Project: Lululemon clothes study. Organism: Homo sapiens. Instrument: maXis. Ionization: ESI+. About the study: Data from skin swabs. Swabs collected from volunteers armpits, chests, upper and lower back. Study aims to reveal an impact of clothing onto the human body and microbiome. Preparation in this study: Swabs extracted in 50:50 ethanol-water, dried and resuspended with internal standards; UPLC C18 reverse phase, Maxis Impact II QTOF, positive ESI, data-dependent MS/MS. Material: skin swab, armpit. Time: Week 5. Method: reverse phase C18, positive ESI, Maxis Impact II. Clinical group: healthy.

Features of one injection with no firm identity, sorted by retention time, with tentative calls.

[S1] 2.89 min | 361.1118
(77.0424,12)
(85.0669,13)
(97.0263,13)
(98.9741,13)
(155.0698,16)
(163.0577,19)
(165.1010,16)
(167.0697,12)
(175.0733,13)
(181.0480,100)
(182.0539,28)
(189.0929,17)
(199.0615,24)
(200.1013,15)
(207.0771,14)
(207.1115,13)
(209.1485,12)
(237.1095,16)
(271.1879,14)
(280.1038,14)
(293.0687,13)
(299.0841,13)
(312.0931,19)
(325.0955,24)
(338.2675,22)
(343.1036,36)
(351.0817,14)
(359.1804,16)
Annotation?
Ion formula probably C15H21O10+. A better scan would help confirm this. Much of the strong signal is not assigned to this ion.

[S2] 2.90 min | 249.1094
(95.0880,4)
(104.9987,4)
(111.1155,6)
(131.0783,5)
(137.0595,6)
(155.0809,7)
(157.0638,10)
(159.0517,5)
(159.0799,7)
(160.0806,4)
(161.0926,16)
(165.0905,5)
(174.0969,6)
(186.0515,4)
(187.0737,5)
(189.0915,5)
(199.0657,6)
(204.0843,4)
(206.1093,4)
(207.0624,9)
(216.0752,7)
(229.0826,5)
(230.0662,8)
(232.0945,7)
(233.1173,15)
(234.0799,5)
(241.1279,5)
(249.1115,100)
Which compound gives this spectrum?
Ion formula probably C14H17O4+. A better scan would help confirm this.

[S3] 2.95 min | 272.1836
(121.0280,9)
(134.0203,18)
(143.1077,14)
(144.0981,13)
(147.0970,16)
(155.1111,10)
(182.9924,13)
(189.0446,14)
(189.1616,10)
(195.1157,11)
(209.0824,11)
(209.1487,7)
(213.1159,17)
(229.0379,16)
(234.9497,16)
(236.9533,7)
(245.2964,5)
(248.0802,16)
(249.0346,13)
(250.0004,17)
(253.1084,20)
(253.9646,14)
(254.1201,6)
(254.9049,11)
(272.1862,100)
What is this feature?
Ion formula probably C14H26NO4+. A better scan would help confirm this. Much of the strong signal is not assigned to this ion.

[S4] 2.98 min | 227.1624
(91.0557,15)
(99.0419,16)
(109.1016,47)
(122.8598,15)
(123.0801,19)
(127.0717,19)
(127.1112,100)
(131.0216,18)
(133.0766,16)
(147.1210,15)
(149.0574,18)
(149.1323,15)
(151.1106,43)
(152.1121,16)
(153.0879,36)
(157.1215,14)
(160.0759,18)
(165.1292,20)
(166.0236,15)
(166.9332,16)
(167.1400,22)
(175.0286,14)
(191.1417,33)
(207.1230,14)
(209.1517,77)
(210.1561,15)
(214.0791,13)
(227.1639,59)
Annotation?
Ion formula probably C13H23O3+.

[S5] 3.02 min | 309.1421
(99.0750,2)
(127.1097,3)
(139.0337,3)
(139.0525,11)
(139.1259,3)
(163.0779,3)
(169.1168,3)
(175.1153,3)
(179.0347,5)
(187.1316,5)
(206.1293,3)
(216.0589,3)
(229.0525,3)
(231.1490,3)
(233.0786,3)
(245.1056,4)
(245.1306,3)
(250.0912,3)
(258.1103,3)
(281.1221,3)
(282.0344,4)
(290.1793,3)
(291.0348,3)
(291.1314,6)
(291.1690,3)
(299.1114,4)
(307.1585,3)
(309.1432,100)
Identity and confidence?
Ion formula probably C15H21N2O5+. A better scan would help confirm this.

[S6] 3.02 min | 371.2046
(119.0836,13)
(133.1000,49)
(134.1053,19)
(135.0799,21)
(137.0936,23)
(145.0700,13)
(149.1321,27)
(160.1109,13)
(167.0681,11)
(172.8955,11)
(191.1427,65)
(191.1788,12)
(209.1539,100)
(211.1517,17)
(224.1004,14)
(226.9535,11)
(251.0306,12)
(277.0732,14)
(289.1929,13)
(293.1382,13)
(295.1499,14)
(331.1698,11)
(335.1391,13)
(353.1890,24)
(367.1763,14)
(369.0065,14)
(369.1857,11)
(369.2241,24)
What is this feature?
Ion formula probably C19H31O7+.

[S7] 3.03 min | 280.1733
(75.9155,7)
(97.0988,7)
(99.0413,6)
(109.1010,13) "C8H13+"
(113.0583,100) "C6H9O2+"
(114.0641,16)
(121.0256,7)
(121.1001,9) "C9H13+"
(122.0597,8) "C7H8NO+"
(133.0856,8) "C6H13O3+"
(165.0880,6)
(177.1107,7) "C8H17O4+"
(181.0388,6)
(181.0870,10) "C10H13O3+"
(189.0681,8)
(197.1150,7)
(203.0700,6)
(208.7768,10)
(236.0907,6)
(245.0464,7)
(245.1025,7)
(245.1401,9) "C12H21O5+"
(249.0184,9)
(262.2343,8)
(263.1484,44) "C12H23O6+"
(264.1485,6)
(265.1544,6)
(267.1070,7)
What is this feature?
Ion formula probably C12H26NO6+. A better scan would help confirm this.

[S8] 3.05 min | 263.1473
(99.0886,4)
(105.0352,5) "C7H5O+"
(112.9892,3)
(113.0583,100) "C6H9O2+"
(114.0622,12)
(125.0967,2)
(172.0712,3)
(177.1076,2)
(178.1161,5)
(180.1124,4)
(181.0517,4)
(188.0011,4)
(189.0402,3)
(189.1100,3)
(191.0636,2)
(200.0837,5)
(207.0992,4)
(208.9404,2)
(209.1563,5)
(227.1060,3)
(229.1273,3)
(246.0975,3)
(252.1007,4)
(259.7884,2)
Identity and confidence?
Ion formula probably C12H23O6+. A better scan would help confirm this.

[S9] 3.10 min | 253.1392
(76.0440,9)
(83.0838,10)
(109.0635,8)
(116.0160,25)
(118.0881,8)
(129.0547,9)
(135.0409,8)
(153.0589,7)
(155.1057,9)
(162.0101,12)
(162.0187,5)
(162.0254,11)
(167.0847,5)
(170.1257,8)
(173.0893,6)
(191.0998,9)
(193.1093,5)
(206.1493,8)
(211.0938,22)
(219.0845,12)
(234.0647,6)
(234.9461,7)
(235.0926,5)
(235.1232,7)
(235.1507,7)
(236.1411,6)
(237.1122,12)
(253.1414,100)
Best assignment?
Ion formula probably C12H22NaO4+. A better scan would help confirm this.

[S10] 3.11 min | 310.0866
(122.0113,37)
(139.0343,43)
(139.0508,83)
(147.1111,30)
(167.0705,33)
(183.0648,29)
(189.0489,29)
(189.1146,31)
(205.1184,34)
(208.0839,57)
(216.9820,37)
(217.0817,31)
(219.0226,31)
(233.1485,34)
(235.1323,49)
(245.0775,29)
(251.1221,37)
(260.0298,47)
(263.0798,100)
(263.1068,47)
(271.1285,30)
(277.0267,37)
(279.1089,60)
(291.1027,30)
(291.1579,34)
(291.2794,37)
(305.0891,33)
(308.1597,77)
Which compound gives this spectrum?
Mass differences fit C3H9NO2 to 219.0226. Low-mass fragments fit 147.1111 C6H15N2O2+.

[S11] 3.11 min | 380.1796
(120.0810,10) "C8H10N+"
(124.0878,10) "C6H10N3+"
(126.1013,9) "C6H12N3+"
(136.0867,9) "C7H10N3+"
(151.0710,8) "C4H11N2O4+"
(162.8999,10)
(188.1272,8) "C9H18NO3+"
(189.1071,22)
(190.0954,11)
(190.1130,8)
(211.0930,20) "C6H15N2O6+"
(225.1106,9)
(225.9496,7)
(248.1381,100) "C13H18N3O2+"
(249.1398,10)
(250.1132,10)
(250.1478,9)
(263.0798,8) "C16H11N2O2+"
(287.1105,10)
(291.1163,8) "C18H15N2O2+"
(293.0666,9)
(310.0941,8)
(340.0679,10)
(357.0845,8)
(364.1982,9)
(365.1984,8)
(365.2327,11)
(377.1611,8)
Identity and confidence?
Ion formula probably C18H26N3O6+. A better scan would help confirm this.
Chance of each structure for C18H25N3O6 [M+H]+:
  CCCCCC(=O)Cc1cnc2ccn(C3OC(CO)C(O)C3O)c(=O)n12 (0.33)
  none of these (0.67)

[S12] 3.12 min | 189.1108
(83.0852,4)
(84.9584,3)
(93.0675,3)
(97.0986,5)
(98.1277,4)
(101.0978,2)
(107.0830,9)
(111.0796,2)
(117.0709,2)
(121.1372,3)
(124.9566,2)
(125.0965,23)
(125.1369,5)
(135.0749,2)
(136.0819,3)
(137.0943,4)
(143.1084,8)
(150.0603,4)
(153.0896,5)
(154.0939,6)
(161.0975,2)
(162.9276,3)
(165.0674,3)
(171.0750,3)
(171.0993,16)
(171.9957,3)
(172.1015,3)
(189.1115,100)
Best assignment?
C9H17O4+; most likely C9H16O4 as [M+H]+. No structure assigned.

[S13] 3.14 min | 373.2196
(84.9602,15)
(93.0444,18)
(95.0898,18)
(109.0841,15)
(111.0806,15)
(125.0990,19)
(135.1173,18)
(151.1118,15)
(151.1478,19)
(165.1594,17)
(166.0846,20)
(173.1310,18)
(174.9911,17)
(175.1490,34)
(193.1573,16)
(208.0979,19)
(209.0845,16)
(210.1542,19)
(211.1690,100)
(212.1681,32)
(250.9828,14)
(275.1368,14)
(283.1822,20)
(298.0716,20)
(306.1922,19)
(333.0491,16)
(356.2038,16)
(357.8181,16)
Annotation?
Composition C19H33O7+; not identified further. A better scan would help confirm this. Much of the strong signal is not assigned to this ion.

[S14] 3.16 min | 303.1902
(93.0693,14) "C7H9+"
(101.0704,19) "C4H9N2O+"
(113.0613,13) "C6H9O2+"
(114.0608,15)
(129.0666,37) "C5H9N2O2+"
(130.0487,100) "C5H8NO3+"
(139.1115,26) "C9H15O+"
(143.0833,18) "C6H11N2O2+"
(147.0768,21) "C5H11N2O3+"
(155.1129,18)
(156.1407,13)
(168.1054,13)
(187.0413,16)
(209.1174,14) "C12H17O3+"
(209.1449,19)
(240.1636,14)
(249.1468,21) "C10H21N2O5+"
(251.0617,15)
(266.0692,13)
(267.1632,34)
(268.1552,47) "C14H22NO4+"
(277.0959,19)
(283.1018,12)
(285.1831,59) "C14H25N2O4+"
(287.0695,12)
(287.7718,14)
(291.1022,16)
(303.1922,46) "precursor"
Annotation?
C14H27N2O5+; most likely C14H26N2O5 as [M+H]+. No structure assigned.
Chance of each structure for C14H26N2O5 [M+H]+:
  3-hydroxynonanoyl glutamine, CCCCCCC(O)CC(=O)NC(CCC(N)=O)C(=O)O (in silico) (0.11)
  none of these (0.89)

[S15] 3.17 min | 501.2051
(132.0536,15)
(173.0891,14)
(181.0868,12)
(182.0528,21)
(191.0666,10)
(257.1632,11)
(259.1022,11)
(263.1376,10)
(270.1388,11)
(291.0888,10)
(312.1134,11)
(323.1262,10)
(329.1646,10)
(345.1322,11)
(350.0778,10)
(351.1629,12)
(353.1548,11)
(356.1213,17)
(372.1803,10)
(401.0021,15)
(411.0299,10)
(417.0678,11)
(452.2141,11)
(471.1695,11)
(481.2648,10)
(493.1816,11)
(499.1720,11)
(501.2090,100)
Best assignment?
Ion formula probably C25H34NaO9+. This ion alone may not settle the call.
